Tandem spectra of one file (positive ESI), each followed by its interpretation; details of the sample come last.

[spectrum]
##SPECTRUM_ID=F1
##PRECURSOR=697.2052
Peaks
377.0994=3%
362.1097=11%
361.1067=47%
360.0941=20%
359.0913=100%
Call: Formula candidates: C31H37O18+, score 0.39. Retention 2.5 min.

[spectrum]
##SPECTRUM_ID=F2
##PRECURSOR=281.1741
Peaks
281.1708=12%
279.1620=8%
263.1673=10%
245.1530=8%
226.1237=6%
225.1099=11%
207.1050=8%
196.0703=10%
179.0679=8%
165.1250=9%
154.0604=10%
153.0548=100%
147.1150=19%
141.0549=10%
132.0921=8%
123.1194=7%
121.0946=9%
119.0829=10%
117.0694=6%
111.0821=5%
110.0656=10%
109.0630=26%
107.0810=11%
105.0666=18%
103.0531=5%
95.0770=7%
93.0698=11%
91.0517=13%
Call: Ion formula probably C16H25O4+. A better scan would help confirm this. Retention 2.5 min.
Peak formulas, by exact mass: 93.0698 = C7H9+ (C9H16O4 lost); 103.0531 = C8H7+ (C8H18O4 lost); 109.0630 = C7H9O+ (C9H16O3 lost); 111.0821 = C7H11O+ (C9H14O3 lost); 117.0694 = C9H9+ (C7H16O4 lost); 141.0549 = C7H9O3+ (C9H16O lost); 147.1150 = C11H15+ (C5H10O4 lost); 153.0548 = C8H9O3+ (C8H16O lost); 225.1099 = C12H17O4+ (C4H8 lost); 245.1530 = C16H21O2+ (2 H2O lost)

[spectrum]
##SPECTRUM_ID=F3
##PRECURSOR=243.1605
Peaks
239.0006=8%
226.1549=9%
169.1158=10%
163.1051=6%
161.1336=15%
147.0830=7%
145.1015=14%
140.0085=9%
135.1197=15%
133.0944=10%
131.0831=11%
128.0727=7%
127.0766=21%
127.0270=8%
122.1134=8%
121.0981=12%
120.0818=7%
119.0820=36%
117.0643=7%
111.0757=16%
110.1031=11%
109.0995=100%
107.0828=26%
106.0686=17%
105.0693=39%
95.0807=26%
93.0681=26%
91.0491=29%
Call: Ion formula probably C13H23O4+. Retention 2.6 min.
Peak formulas, by exact mass: 93.0681 = C7H9+ (C6H14O4 lost); 105.0693 = C8H9+ (C5H14O4 lost); 109.0995 = C8H13+ (C5H10O4 lost); 127.0766 = C7H11O2+ (C6H12O2 lost); 145.1015 = C11H13+ (C2H10O4 lost); 161.1336 = C12H17+ (CH6O4 lost)

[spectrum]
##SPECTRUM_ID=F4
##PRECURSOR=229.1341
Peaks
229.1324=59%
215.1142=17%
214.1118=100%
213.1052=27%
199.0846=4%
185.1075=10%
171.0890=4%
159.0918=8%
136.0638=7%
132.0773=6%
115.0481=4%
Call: Formula candidates: C14H17N2O+, score 0.73. The first would be C14H16N2O as [M+H]+. Assuming C14H17N2O+: main product ions: 199.0846 C12H11N2O+, 185.1075 C12H13N2+, 159.0918 C10H11N2+. Retention 2.9 min.

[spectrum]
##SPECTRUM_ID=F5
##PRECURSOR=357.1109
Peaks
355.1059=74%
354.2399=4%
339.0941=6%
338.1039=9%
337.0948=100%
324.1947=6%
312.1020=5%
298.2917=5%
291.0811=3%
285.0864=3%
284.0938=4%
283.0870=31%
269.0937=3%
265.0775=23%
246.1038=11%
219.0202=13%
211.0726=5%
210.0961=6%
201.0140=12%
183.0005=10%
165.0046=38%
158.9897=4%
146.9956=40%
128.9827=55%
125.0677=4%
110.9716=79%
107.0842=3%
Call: Ion formula probably C21H18NaO4+. Another ion of the same compound would help confirm this. Much of the strong signal is not assigned to this ion. Retention 3.7 min.

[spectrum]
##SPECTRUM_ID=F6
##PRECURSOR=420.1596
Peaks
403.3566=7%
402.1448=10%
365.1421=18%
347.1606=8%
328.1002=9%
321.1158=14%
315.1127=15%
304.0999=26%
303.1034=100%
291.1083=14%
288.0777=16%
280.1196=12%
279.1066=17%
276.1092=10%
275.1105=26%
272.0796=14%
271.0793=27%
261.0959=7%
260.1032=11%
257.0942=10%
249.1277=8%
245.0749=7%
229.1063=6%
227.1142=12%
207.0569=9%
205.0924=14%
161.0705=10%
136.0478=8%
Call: Neutral losses: H2O to 402.1448. Formula candidates: C20H23FN3O6+, score 0.84; C20H26N3O5S+, score 0.12. The first would be C20H22FN3O6 as [M+H]+. Assuming C20H23FN3O6+: fragments: 402.1448 C20H21FN3O5+, 365.1421 C19H22FO6+, 347.1606 C18H23N2O5+, 328.1002 C18H15FNO4+, 321.1158 C17H18FO5+, 315.1127 C17H16FN2O3+, 303.1034 C17H16FO4+, 272.0796 C17H10N3O+. Retention 3.9 min.

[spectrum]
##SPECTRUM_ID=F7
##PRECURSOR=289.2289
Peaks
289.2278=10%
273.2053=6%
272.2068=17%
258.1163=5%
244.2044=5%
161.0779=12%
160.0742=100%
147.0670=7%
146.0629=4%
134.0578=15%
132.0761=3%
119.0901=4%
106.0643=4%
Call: Ion C18H29N2O+, likely [M+H]+ of C18H28N2O; structure open. Retention 4.6 min.
Peak formulas, by exact mass: 160.0742 = C10H10NO+ (C8H19N lost); 244.2044 = C17H26N+ (CH3NO lost); 289.2278 = C18H29N2O+ (precursor)

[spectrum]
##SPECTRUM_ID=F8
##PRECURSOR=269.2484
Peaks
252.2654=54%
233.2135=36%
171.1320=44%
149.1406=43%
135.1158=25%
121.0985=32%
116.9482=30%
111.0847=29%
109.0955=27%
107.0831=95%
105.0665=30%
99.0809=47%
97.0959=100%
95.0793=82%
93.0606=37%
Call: Ion formula probably C17H33O2+. A better scan would help confirm this. Much of the strong signal is not assigned to this ion. Retention 5.4 min.

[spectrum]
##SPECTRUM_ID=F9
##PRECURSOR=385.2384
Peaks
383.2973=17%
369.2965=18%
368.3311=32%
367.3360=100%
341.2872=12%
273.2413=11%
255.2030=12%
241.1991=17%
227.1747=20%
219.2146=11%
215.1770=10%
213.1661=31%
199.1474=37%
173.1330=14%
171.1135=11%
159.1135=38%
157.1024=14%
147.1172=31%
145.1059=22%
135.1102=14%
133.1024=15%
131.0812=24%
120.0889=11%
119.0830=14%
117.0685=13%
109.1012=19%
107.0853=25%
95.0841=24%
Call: Ion formula probably C24H33O4+. This spectrum alone may not be enough to confirm it. Much of the strong signal is not assigned to this ion. Retention 5.9 min.

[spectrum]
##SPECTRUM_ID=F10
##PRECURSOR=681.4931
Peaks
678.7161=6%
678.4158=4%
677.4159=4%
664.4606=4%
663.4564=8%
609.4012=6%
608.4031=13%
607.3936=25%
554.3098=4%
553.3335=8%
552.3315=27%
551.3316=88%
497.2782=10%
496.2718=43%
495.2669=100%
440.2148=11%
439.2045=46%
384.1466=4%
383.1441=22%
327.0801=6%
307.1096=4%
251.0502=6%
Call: [M+NH4]+ of C42H63O4P, probably Tris(2,4-di-tert-butylphenyl)phosphate, CC(C)(C)c1ccc(OP(=O)(Oc2ccc(C(C)(C)C)cc2C(C)(C)C)Oc2ccc(C(C)(C)C)cc2C(C)(C)C)c(C(C)(C)C)c1. The selected precursor is its M+1 isotope peak. Retention 7.1 min.

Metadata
Sample origin: Streptomyces sp. QL37
Acquired on: microTOF LC
Preparation in this study: Culture extracts diluted 1:10 and analysed by microTOF LC-MS; media controls diluted 1:10 or 1:100.
Study design: Extracts of Streptomyces sp. QL37 wild type, lug gene mutants and strains with lug genes expressed from an ermE promoter were grown on MM and R5 media and analysed alongside media controls and a lugdunomycin standard. The design tests the role of lug genes in lugdunomycin production.
Run details: medium: minimal medium (MM); genotype: overexpression of lugOIV under ermE promoter
Dataset: Streptomyces species QL37 standards
Keywords: standards, pure compounds
Accession: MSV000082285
